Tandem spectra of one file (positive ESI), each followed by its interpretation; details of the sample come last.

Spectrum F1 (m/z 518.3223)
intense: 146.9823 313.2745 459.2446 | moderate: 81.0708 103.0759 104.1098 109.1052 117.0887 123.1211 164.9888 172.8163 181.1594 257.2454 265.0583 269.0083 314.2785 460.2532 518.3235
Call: A weak lead: LPC 16:0, C24H50NO7P, [M+Na]+. (p = 0.60). RT 386 s.
Annotated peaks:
- 518.3235 = C24H50NNaO7P+ precursor
- 459.2446 = C21H41NaO7P+ loss of C3H9N
- 313.2745 = C19H37O3+
- 181.1594 = C12H21O+
- 146.9823 = C2H5NaO4P+
- 103.0759 = C5H11O2+
- 81.0708 = C6H9+

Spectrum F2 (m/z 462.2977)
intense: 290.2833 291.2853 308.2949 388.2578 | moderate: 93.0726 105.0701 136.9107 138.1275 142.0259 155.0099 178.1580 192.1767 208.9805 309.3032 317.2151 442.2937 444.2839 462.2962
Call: Best ion formula, uncertain: C23H45NO6P+. Class: Glycerophospholipids. (p = 0.79). RT 387 s.
Annotated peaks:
- 462.2962 = C23H45NO6P+ precursor
- 444.2839 = C23H43NO5P+ loss of H2O
- 317.2151 = C20H29O3+ loss of C3H16NO3P
- 308.2949 = C20H38NO+ loss of C3H7O5P
- 290.2833 = C20H36N+ loss of C3H9O6P
- 192.1767 = C13H22N+
- 178.1580 = C12H20N+
- 155.0099 = C3H8O5P+
- 142.0259 = C2H9NO4P+
- 138.1275 = C9H16N+
- 105.0701 = C8H9+

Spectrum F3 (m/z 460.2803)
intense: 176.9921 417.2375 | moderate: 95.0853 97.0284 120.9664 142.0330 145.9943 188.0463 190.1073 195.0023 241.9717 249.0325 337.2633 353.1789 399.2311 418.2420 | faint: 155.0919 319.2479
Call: Likely the lipid LPE O-16:1 (C21H44NO6P, [M+Na]+). (p = 0.76). RT 400 s.
Annotated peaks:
- 417.2375 = C19H39NaO6P+ loss of C2H5N
- 399.2311 = C19H37NaO5P+ loss of C2H7NO
- 195.0023 = C3H9NaO6P+
- 176.9921 = C3H7NaO5P+
- 97.0284 = C5H5O2+
- 95.0853 = C7H11+

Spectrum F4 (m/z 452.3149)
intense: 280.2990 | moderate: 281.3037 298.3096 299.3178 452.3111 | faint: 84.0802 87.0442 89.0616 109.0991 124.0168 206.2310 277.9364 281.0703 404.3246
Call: Ranked ion formulas (unconfirmed): C22H47NO6P+ 0.19. RT 412 s.

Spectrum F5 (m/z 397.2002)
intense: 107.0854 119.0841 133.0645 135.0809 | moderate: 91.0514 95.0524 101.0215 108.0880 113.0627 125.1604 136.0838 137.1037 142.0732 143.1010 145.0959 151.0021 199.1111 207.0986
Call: Best ion formula, uncertain: C24H29O5+. This scan alone may not settle the call. RT 422 s.

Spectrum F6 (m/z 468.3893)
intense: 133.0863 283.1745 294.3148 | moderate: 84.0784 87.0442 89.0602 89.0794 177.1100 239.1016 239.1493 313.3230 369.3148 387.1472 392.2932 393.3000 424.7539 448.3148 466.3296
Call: Best ion formula, uncertain: C24H54NO7+. RT 434 s.

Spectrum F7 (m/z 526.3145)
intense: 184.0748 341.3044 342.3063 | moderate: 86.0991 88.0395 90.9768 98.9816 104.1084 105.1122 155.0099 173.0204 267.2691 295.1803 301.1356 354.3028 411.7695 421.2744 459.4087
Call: A weak lead: LPS 18:0, C24H48NO9P, [M+H]+. (p = 0.54). RT 435 s.
Annotated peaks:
- 421.2744 = C21H42O6P+ loss of C3H7NO3
- 354.3028 = C21H40NO3+ loss of C3H9O6P
- 341.3044 = C21H41O3+ loss of C3H8NO6P
- 267.2691 = C18H35O+
- 173.0204 = C3H10O6P+
- 155.0099 = C3H8O5P+
- 104.1084 = C5H14NO+
- 88.0395 = C3H6NO2+

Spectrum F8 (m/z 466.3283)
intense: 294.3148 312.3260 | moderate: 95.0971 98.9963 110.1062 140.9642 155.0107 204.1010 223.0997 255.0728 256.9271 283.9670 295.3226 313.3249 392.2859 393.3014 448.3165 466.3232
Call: A weak lead: LPE O-18:1, C23H48NO6P, [M+H]+. (p = 0.61). RT 438 s.
Annotated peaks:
- 448.3165 = C23H47NO5P+ loss of H2O
- 312.3260 = C20H42NO+ loss of C3H7O5P
- 294.3148 = C20H40N+ loss of C3H9O6P
- 204.1010 = C12H14NO2+
- 155.0107 = C3H8O5P+

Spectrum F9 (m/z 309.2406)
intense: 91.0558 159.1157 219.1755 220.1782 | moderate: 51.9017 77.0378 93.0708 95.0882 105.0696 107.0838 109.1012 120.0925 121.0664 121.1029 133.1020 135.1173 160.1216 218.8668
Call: Fragments with one fitting formula: 135.1173 C10H15+, 133.1020 C10H13+, 121.1029 C9H13+, 93.0708 C7H9+. RT 441 s.

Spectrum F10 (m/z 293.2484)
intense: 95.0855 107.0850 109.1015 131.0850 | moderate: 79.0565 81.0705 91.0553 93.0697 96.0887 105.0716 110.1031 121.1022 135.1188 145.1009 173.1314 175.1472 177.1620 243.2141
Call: C19H33O2+; most likely C19H32O2 as [M+H]+. No structure assigned. (p = 0.77). RT 449 s.
Annotated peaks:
- 175.1472 = C13H19+ loss of C6H14O2
- 145.1009 = C11H13+ loss of C8H20O2
- 131.0850 = C10H11+ loss of C9H22O2
- 121.1022 = C9H13+ loss of C10H20O2
- 109.1015 = C8H13+ loss of C11H20O2
- 107.0850 = C8H11+ loss of C11H22O2
- 105.0716 = C8H9+ loss of C11H24O2
- 95.0855 = C7H11+ loss of C12H22O2
- 93.0697 = C7H9+
- 91.0553 = C7H7+
- 81.0705 = C6H9+

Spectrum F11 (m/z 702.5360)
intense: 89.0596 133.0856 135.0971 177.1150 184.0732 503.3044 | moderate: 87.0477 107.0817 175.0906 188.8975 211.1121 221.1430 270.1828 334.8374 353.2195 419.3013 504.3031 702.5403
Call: Best ion formula, uncertain: C35H76NO12+. (p = 0.56). RT 451 s.
Annotated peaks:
- 702.5403 = C35H76NO12+ precursor
- 504.3031 = C21H46NO12+ loss of C14H30
- 503.3044 = C22H47O12+ loss of C13H29N
- 353.2195 = C16H33O8+
- 211.1121 = C15H15O+
- 133.0856 = C6H13O3+
- 89.0596 = C4H9O2+

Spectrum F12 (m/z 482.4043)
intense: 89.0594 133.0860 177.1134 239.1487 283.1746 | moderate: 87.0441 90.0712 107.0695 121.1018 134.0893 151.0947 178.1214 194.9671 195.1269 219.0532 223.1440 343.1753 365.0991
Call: Fragments with one fitting formula: 121.1018 C9H13+, 107.0695 C4H11O3+, 89.0594 C4H9O2+, 87.0441 C4H7O2+. RT 456 s.

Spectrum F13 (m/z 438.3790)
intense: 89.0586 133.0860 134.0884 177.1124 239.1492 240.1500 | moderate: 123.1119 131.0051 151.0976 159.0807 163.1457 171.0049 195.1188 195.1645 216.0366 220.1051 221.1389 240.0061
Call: Fragments with one fitting formula: 89.0586 C4H9O2+. RT 457 s.

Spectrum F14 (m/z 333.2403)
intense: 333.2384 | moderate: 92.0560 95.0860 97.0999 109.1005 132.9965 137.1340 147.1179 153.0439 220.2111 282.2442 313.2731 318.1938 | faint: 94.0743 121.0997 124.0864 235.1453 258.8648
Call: Ion formula C19H34NaO3+; adduct and structure open. Another ion of the same compound would help confirm this. RT 474 s.

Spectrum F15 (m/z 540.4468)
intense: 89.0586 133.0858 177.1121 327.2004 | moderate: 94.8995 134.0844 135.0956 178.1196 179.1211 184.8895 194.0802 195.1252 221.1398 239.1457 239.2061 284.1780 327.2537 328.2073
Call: Best ion formula, uncertain: C28H62NO8+. (p = 0.61). RT 476 s.
Annotated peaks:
- 327.2004 = C14H31O8+
Ranked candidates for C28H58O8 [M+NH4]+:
- CCCCCCCCCCCCCCOCCOCCOCCOCCOCCOCCOCCO 0.44
- none of these 0.56

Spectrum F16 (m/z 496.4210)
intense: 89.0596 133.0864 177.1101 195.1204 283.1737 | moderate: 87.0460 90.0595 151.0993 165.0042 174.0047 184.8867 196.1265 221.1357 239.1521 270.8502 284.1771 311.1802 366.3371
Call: Best ion formula, uncertain: C26H58NO7+. (p = 0.59). RT 477 s.
Annotated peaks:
- 366.3371 = C23H44NO2+ loss of C3H14O5
- 283.1737 = C12H27O7+
Ranked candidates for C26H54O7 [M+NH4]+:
- 3,6,9,12,15,18-Hexaoxadotriacontan-1-ol, CCCCCCCCCCCCCCOCCOCCOCCOCCOCCOCCO 0.40
- none of these 0.60

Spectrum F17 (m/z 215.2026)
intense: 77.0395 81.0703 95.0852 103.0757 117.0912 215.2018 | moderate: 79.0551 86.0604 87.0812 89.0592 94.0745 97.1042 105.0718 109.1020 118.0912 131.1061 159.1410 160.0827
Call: Losses from the precursor: C4H8 to 159.1410. RT 483 s.

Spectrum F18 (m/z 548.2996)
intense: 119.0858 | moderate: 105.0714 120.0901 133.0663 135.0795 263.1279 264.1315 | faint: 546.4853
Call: Unknown. RT 489 s.

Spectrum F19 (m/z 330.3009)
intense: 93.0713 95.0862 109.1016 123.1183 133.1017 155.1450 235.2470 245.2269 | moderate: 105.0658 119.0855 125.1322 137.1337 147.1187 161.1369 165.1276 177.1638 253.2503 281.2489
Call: Best ion formula, uncertain: C19H40NO3+. (p = 0.53). RT 499 s.
Annotated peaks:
- 281.2489 = C18H33O2+ loss of CH7NO
- 245.2269 = C18H29+ loss of CH11NO3
- 177.1638 = C13H21+ loss of C6H19NO3
- 165.1276 = C11H17O+ loss of C8H23NO2
- 155.1450 = C10H19O+ loss of C9H21NO2
- 147.1187 = C11H15+ loss of C8H25NO3
- 137.1337 = C10H17+ loss of C9H23NO3
- 133.1017 = C10H13+ loss of C9H27NO3
- 125.1322 = C9H17+
- 123.1183 = C9H15+
- 119.0855 = C9H11+
- 109.1016 = C8H13+
- 95.0862 = C7H11+
- 93.0713 = C7H9+

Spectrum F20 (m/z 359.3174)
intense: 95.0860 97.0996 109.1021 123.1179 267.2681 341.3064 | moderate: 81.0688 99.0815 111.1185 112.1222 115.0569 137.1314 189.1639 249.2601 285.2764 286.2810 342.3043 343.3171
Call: Likely the lipid MG 18:0 (C21H42O4, [M+H]+). (p = 0.84). RT 508 s.
Annotated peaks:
- 341.3064 = C21H41O3+ loss of H2O
- 267.2681 = C18H35O+ loss of C3H8O3
- 249.2601 = C18H33+ loss of C3H10O4
- 189.1639 = C14H21+ loss of C7H22O4
- 137.1314 = C10H17+
- 123.1179 = C9H15+
- 111.1185 = C8H15+
- 109.1021 = C8H13+
- 99.0815 = C6H11O+
- 95.0860 = C7H11+
- 81.0688 = C6H9+

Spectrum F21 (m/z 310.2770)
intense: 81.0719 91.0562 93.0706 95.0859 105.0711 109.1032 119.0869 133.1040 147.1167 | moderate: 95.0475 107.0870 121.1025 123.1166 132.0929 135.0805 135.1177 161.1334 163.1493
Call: Best ion formula, uncertain: C19H36NO2+. (p = 0.78). RT 517 s.
Annotated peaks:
- 163.1493 = C12H19+ loss of C7H17NO2
- 161.1334 = C12H17+ loss of C7H19NO2
- 147.1167 = C11H15+ loss of C8H21NO2
- 135.1177 = C10H15+ loss of C9H21NO2
- 135.0805 = C9H11O+ loss of C10H25NO
- 123.1166 = C9H15+ loss of C10H21NO2
- 121.1025 = C9H13+ loss of C10H23NO2
- 119.0869 = C9H11+ loss of C10H25NO2
- 107.0870 = C8H11+
- 105.0711 = C8H9+
- 95.0859 = C7H11+
- 93.0706 = C7H9+

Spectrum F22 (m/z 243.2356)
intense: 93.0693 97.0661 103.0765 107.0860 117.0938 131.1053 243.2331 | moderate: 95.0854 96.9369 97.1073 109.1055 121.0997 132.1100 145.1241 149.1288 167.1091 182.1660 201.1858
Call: Fragments with one fitting formula: 145.1241 C8H17O2+. RT 523 s.

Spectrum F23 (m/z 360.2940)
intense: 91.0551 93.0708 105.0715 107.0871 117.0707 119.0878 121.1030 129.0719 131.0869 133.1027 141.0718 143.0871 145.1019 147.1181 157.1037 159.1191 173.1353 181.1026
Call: Best ion formula, uncertain: C20H42NO2S+. The call may need more than this one scan. (p = 0.71). RT 523 s.
Annotated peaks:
- 173.1353 = C10H21S+ loss of C10H21NO2
- 159.1191 = C9H19S+
- 157.1037 = C9H17S+
- 147.1181 = C11H15+
- 145.1019 = C11H13+
- 133.1027 = C10H13+
- 131.0869 = C10H11+
- 129.0719 = C7H13S+
- 121.1030 = C9H13+
- 119.0878 = C6H15S+
- 117.0707 = C9H9+
- 107.0871 = C8H11+
- 105.0715 = C8H9+
- 93.0708 = C7H9+
- 91.0551 = C7H7+

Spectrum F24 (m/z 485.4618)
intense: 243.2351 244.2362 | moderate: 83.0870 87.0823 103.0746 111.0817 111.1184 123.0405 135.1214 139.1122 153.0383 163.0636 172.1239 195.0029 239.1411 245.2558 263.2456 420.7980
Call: The ion at 243.2351 would be the monomer if this is a proton-bound dimer. Fragments with one fitting formula: 111.1184 C8H15+, 87.0823 C5H11O+, 83.0870 C6H11+. RT 525 s.

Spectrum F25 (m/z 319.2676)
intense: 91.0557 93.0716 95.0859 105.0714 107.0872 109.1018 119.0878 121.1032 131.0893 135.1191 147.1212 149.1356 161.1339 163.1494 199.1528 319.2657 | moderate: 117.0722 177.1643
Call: Fragments with one fitting formula: 163.1494 C12H19+, 109.1018 C8H13+, 107.0872 C8H11+, 95.0859 C7H11+, 93.0716 C7H9+. RT 526 s.

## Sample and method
Organism or sample type: Homo sapiens
Mass spectrometer: maXis
Method: RPLC positive mode, maXis impact HD
Material: breast milk
Data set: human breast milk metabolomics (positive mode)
